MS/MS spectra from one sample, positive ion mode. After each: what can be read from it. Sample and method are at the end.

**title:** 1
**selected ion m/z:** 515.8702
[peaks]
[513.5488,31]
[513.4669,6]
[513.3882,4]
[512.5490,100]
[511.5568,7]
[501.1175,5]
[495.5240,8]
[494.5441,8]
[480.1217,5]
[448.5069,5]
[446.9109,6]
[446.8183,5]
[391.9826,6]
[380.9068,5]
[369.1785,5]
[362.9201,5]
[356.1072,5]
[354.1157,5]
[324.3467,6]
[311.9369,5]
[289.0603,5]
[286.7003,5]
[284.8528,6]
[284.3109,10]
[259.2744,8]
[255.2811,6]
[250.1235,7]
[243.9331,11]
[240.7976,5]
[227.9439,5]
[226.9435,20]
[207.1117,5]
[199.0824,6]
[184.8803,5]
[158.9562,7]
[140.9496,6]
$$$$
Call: Likely inorganic or metal-containing ion. RT 717 s.

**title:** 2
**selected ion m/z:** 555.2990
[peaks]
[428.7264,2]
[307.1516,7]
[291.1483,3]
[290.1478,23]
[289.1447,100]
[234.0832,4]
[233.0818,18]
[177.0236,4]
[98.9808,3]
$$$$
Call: Best ion formula, uncertain: C30H44NaO8+. RT 309 s.
Peak formulas, by exact mass: 233.0818 = C13H13O4+; 289.1447 = C17H21O4+

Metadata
Sample origin: Pseudomonas aeruginosa and Staphylococcus aureus
MS platform: maXis
Preparation in this study: Ethyl acetate extraction of cultures; LC-MS on a maXis qTOF instrument.
Study design: Ethyl acetate extracts of a Pseudomonas aeruginosa cystic fibrosis isolate and Staphylococcus aureus JE2 or its agrC mutant were compared in monoculture and in pairwise interaction. The design asks how co-culture and the S. aureus agr system change the secreted metabolome.
Genotype: agrC mutant (S. aureus)
Treatment: co-culture
Extract: ethyl acetate
Data set: Extractions of P. aeruginosa CF and S. aureus JE2 interactions
Accession: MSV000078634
